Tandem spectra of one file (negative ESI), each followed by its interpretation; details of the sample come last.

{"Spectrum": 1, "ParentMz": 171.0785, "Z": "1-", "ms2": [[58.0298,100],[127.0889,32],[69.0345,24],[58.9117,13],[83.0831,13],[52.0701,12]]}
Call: Neutral losses: CO2 to 127.0889. It comes off at 7.3 min. Collision energy 53.

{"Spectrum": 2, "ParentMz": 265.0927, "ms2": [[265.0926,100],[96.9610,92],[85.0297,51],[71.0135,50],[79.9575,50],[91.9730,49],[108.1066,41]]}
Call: Best ion formula, uncertain: C10H17O8-. This scan alone may not settle the call. Some main peaks are unassigned, so the spectrum may be mixed. It comes off at 7.4 min. Collision energy 53.

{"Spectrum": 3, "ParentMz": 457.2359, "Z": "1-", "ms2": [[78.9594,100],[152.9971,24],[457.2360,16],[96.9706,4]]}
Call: Best ion formula, uncertain: C23H38O7P-. This scan alone may not settle the call. (p = 0.80). It comes off at 7.4 min. Collision energy 53.
Peak formulas, by exact mass: 78.9594 = O3P- | 96.9706 = H2O4P- | 152.9971 = C3H6O5P- | 457.2360 = precursor

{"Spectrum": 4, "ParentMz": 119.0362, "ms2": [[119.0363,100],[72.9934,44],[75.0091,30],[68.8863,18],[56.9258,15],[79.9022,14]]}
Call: Best ion formula, uncertain: C5H3N4-. Some main peaks are unassigned, so the spectrum may be mixed. It comes off at 7.4 min. Collision energy 53.

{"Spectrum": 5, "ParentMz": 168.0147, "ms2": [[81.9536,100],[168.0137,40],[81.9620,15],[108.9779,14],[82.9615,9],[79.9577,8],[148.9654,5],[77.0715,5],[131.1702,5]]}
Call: Likely inorganic or metal-containing ion. (p = 0.80). It comes off at 7.4 min. Collision energy 53.

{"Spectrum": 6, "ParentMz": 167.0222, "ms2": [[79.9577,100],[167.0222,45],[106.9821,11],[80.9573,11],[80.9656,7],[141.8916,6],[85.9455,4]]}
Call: Likely inorganic or metal-containing ion. (p = 0.80). It comes off at 7.4 min. Collision energy 53.

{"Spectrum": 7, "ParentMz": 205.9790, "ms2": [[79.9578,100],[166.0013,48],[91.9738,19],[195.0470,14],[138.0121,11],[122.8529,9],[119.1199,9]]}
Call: Likely multiply charged ion. Another ion of the same compound would help confirm this. (p = 0.90). It comes off at 7.4 min. Collision energy 53.

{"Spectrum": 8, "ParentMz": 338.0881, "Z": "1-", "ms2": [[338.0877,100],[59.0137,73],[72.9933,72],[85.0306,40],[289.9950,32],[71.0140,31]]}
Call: Best ion formula, uncertain: C15H16NO8-. (p = 0.87). It comes off at 7.4 min. Collision energy 53.
Peak formulas, by exact mass: 59.0137 = C2H3O2- | 71.0140 = C3H3O2- | 72.9933 = C2HO3- | 85.0306 = C4H5O2- | 338.0877 = precursor
Ranked candidates for C15H17NO8 [M-H]-: 6-Hydroxy-5-methoxyindole glucuronide, COc1cc2cc[nH]c2cc1OC1OC(C(=O)O)C(O)C(O)C1O 12% | 5-Hydroxy-6-methoxyindole glucuronide, COc1cc2[nH]ccc2cc1OC1OC(C(=O)O)C(O)C(O)C1O 7% | something else 81%

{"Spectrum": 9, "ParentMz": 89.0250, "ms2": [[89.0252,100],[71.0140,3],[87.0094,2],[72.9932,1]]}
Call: Ion C3H5O3-, likely [M-H]- of C3H6O3; structure open. (p = 0.84). It comes off at 7.5 min. Collision energy 53.
Peak formulas, by exact mass: 71.0140 = C3H3O2- loss of H2O | 72.9932 = C2HO3- loss of CH4 | 89.0252 = precursor
Ranked candidates for C3H6O3 [M-H]-: Lactic acid, CC(O)C(=O)O 12% | 1,1-dihydroxypropan-2-one, CC(=O)C(O)O 8% | Dihydroxyacetone, O=C(CO)CO 6% | prop-2-ene-1,1,2-triol, C=C(O)C(O)O 5% | 3,3-dihydroxypropanal, O=CCC(O)O 4% | something else 65%

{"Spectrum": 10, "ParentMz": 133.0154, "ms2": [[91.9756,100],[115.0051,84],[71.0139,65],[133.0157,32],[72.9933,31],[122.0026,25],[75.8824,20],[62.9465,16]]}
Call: Neutral losses: H2O to 115.0051. The spectrum may be mixed. It comes off at 7.5 min. Collision energy 53.

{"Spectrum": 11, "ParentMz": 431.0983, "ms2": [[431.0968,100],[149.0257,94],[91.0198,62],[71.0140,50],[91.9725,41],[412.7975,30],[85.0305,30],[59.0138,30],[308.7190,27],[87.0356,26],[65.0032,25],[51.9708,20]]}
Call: Unknown. It comes off at 7.5 min. Collision energy 53.

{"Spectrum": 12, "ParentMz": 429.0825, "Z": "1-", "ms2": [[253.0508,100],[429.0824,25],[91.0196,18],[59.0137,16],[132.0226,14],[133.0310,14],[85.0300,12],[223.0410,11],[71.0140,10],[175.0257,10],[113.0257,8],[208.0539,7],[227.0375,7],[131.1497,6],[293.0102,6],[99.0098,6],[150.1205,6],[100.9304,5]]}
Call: Tentatively daidzein-7-o-glucuronide, O=C(O)C1OC(Oc2ccc3c(=O)c(-c4ccc(O)cc4)coc3c2)C(O)C(O)C1O or a related isomer (C21H18O10, [M-H]-). (p = 0.51). It comes off at 7.5 min. Collision energy 53.
Peak formulas, by exact mass: 59.0137 = C2H3O2- | 71.0140 = C3H3O2- | 85.0300 = C4H5O2- | 99.0098 = C4H3O3- | 113.0257 = C5H5O3- | 175.0257 = C6H7O6- | 253.0508 = C15H9O4- | 429.0824 = precursor
Ranked candidates for C21H18O10 [M-H]-: daidzein-7-o-glucuronide, O=C(O)C1OC(Oc2ccc3c(=O)c(-c4ccc(O)cc4)coc3c2)C(O)C(O)C1O 33% | Daidzein 4'-O-glucuronide, O=C(O)C1OC(Oc2ccc(-c3coc4cc(O)ccc4c3=O)cc2)C(O)C(O)C1O 13% | something else 54%

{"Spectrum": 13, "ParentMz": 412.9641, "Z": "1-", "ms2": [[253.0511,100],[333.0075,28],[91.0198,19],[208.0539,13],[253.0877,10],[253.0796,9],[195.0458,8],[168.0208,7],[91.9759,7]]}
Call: Ion formula C15H9O10S2-; adduct and structure open. This scan alone may not settle the call. Some main peaks are unassigned, so the spectrum may be mixed. It comes off at 7.5 min. Collision energy 53.

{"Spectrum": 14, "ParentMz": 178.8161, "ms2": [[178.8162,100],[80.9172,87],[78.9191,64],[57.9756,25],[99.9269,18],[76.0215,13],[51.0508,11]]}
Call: Likely inorganic or metal-containing ion. (p = 0.80). It comes off at 7.5 min. Collision energy 53.

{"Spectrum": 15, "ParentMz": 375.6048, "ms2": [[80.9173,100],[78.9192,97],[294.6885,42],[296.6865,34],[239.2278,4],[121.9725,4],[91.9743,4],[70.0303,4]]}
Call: Likely inorganic or metal-containing ion. (p = 0.80). It comes off at 7.6 min. Collision energy 53.

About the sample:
Organism: Rattus norvegicus
Instrument: Thermo Q Exactive Orbitrap
Sample metadata: health: chronic social isolation (depression model); material: serum; treatment: vehicle (saline); time: 3 weeks treatment; chromatography: HILIC; SeQuant ZIC-HILIC (150 x 2.1mm,5um); group: Chronic social isolation
Data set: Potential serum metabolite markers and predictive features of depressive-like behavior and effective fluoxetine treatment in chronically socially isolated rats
